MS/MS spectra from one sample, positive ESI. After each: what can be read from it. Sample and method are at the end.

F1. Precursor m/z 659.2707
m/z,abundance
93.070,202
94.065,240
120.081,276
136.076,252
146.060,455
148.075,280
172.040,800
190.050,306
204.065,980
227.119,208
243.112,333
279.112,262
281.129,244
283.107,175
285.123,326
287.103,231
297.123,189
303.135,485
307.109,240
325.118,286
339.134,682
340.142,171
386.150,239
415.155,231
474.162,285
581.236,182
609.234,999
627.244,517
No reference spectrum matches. No confident formula. Small ions: 120.081 C8H10N+, 94.065 C6H8N+, 93.070 C7H9+. CE 27.5.

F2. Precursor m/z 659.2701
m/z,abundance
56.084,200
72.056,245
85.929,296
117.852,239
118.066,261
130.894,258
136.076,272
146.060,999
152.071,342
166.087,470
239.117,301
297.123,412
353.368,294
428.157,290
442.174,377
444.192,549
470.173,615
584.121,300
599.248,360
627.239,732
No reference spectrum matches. No confident formula. Small ions: 166.087 C9H12NO2+, 152.071 C8H10NO2+, 136.076 C8H10NO+, 118.066 C8H8N+, 72.056 C2H6N3+. CE 27.5.

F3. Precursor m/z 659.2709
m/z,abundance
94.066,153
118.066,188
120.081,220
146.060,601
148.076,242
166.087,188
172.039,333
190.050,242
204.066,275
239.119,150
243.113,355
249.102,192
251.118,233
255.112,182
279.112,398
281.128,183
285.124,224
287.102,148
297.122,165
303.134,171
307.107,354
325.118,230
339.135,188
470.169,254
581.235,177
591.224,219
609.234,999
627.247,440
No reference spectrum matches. No confident formula. Precursor loses CH4O to 627.247. Small ions: 166.087 C9H12NO2+, 148.076 C9H10NO+, 146.060 C9H8NO+, 120.081 C8H10N+, 118.066 C8H8N+, 94.066 C6H8N+. CE 27.5.

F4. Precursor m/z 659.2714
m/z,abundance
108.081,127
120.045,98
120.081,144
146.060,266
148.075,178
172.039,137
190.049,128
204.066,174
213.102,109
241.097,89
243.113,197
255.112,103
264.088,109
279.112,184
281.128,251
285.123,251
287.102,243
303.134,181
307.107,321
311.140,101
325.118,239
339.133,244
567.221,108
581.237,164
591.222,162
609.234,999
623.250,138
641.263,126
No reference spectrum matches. No confident formula. Precursor loses H2O to 641.263. Small ions: 146.060 C9H8NO+, 120.081 C8H10N+, 108.081 C7H10N+. CE 27.5.

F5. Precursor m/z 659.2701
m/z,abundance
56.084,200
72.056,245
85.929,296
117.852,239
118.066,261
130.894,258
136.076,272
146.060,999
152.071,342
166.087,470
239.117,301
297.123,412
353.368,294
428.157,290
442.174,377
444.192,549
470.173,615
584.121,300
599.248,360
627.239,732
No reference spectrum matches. No confident formula. Small ions: 166.087 C9H12NO2+, 152.071 C8H10NO2+, 136.076 C8H10NO+, 118.066 C8H8N+, 72.056 C2H6N3+. CE 27.5.

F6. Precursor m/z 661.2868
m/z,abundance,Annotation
107.074,180,C7H9N+•
108.081,509,C7H10N+
122.061,111,C7H8NO+
122.097,409,C8H12N+
144.045,172,C9H6NO+
146.061,146,C9H8NO+
150.092,660,C9H12NO+
160.039,93,C9H6NO2+
172.039,356,C10H6NO2+
174.057,101,
190.050,340,C10H8NO3+
204.065,514,C11H10NO3+
243.112,335,
281.129,181,C17H17N2O2+
285.124,503,C16H17N2O3+
297.125,104,C17H17N2O3+
301.120,111,
303.134,662,
309.122,439,C15H19NO6+•
327.134,215,C18H19N2O4+
373.144,100,C24H21O4+
386.149,131,C20H22N2O6+•
414.146,171,C24H20N3O4+
415.154,283,C24H21N3O4+•
432.157,261,C24H22N3O5+
474.166,706,C26H24N3O6+
593.242,105,C34H33N4O6+ (loss of CH8O3)
611.249,999,
C35H41N4O9+; most likely C35H40N4O9 as [M+H]+. No structure assigned. Class: Tetrapyrroles and derivatives. (p = 0.96). CE 27.5.
Candidates for C35H40N4O9 [M+H]+, with the chance of each: 20% CCc1c(Cc2[nH]c3c(c2C)C(=O)C(C(=O)OC)C3c2[nH]c(C=C3NC(=O)C(C(O)CO)=C3C)c(C)c2CCC(=O)O)[nH]c(C=O)c1C (in silico); 80% something else

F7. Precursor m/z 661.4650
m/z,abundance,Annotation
56.993,58,
57.071,86,C4H9+
90.981,70,
95.086,78,C7H11+
289.249,98,
342.383,87,
349.200,110,C18H30NaO5+
480.471,89,C35H60+•
661.464,999,C37H66NaO8+ (precursor)
Best ion formula, uncertain: C37H66NaO8+. (p = 0.74). CE 27.5.
Candidates for C37H66O8 [M+Na]+, with the chance of each: 12% Bullatalicin, CCCCCCCCCCC(O)C1CCC(C(O)CCC(O)C2CCC(CCCCCCCC(O)CC3=CC(C)OC3=O)O2)O1; 88% something else

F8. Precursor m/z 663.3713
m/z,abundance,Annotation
57.034,41,C3H5O+
59.033,31,
61.029,74,C2H5O2+
64.003,37,
67.055,108,C5H7+
69.034,81,C4H5O+
73.029,60,C3H5O2+
79.055,85,C6H7+
81.070,85,C6H9+
83.086,48,C6H11+
85.029,81,C4H5O2+
91.040,94,C3H7O3+
91.055,39,C7H7+
93.071,96,C7H9+
97.029,72,C5H5O2+
101.024,39,C4H5O3+
109.101,99,C8H13+
243.084,51,C9H16NaO6+
437.059,57,
491.262,117,C25H40NaO8+
514.494,46,
663.370,999,C34H56NaO11+ (precursor)
Best ion formula, uncertain: C34H56NaO11+. (p = 0.56). CE 27.5.

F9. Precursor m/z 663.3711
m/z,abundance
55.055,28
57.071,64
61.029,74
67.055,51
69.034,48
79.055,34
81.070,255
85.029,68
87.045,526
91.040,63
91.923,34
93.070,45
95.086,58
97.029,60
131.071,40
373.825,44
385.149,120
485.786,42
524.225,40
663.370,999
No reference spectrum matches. No confident formula. Small ions: 95.086 C7H11+, 93.070 C7H9+, 87.045 C4H7O2+, 85.029 C4H5O2+, 81.070 C6H9+, 79.055 C6H7+, 67.055 C5H7+. CE 27.5.

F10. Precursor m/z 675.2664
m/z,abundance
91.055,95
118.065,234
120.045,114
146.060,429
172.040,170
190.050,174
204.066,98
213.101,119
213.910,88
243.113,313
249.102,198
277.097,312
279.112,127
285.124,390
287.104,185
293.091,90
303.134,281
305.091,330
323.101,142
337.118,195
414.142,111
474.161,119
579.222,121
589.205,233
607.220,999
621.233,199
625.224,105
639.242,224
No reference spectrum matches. No confident formula. Small ions: 118.065 C8H8N+, 91.055 C7H7+. CE 27.5.

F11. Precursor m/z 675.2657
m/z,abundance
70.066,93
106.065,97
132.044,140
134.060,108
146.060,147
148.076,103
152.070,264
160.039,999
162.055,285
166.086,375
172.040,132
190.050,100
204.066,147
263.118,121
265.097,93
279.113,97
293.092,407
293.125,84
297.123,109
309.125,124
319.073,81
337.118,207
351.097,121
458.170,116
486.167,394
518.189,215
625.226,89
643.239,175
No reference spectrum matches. No confident formula. Small ions: 152.070 C8H10NO2+, 146.060 C9H8NO+, 106.065 C7H8N+, 70.066 C4H8N+. CE 27.5.

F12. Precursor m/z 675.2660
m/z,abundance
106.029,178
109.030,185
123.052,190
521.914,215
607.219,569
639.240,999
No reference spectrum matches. No confident formula. CE 27.5.

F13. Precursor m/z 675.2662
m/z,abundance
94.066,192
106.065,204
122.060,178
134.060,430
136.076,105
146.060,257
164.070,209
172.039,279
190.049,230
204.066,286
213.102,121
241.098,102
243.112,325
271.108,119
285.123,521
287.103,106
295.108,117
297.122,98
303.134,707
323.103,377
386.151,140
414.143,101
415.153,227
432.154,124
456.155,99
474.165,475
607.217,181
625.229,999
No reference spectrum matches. No confident formula. Small ions: 146.060 C9H8NO+, 136.076 C8H10NO+, 134.060 C8H8NO+, 122.060 C7H8NO+, 106.065 C7H8N+, 94.066 C6H8N+. CE 27.5.

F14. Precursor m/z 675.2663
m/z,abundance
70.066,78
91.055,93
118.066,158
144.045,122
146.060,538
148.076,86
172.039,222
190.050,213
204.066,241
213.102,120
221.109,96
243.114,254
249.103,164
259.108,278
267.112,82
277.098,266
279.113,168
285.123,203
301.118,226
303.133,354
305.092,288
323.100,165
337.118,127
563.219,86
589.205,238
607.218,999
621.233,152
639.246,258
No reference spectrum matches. No confident formula. Precursor loses 2 H2O to 639.246. Small ions: 70.066 C4H8N+. CE 27.5.

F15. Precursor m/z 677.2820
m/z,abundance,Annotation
70.066,202,C4H8N+
108.081,263,C7H10N+
120.045,206,C7H6NO+
120.081,605,C8H10N+
136.076,210,C8H10NO+
144.045,255,C9H6NO+
146.060,496,C9H8NO+
148.076,753,C9H10NO+
150.091,312,C7H10N4+•
172.040,599,C10H6NO2+
190.050,258,C10H8NO3+
204.066,696,C11H10NO3+
243.113,218,C14H15N2O2+
248.093,253,C13H14NO4+
279.114,508,C17H15N2O2+
281.129,375,C17H17N2O2+
287.102,431,C12H17NO7+•
303.133,313,C13H21NO7+•
307.108,285,C18H15N2O3+
325.121,317,
339.135,797,C19H19N2O4+
482.521,243,
488.183,653,C27H26N3O6+
520.209,953,C28H30N3O7+
575.851,237,
609.237,999,C34H33N4O7+ (loss of CH8O3)
641.250,241,
645.251,214,
C35H41N4O10+; most likely C35H40N4O10 as [M+H]+. No structure assigned. Class: Tetrapyrroles and derivatives. (p = 0.83). CE 27.5.
Candidates for C35H40N4O10 [M+H]+, with the chance of each: 12% Ep-PxB-3, COC(=O)C1C(=O)c2c([nH]c(Cc3[nH]c(C=O)c(C)c3CCO)c2C)C1c1[nH]c(C=C2NC(=O)C(C(O)CO)=C2C)c(C)c1CCC(=O)O (in silico); 88% something else

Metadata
Species named by the depositors: Marchantia polymorpha
MS platform: Q Exactive
Title: Reference metabolome of Marchantia polymorpha, several tissues, redundant spectra removed
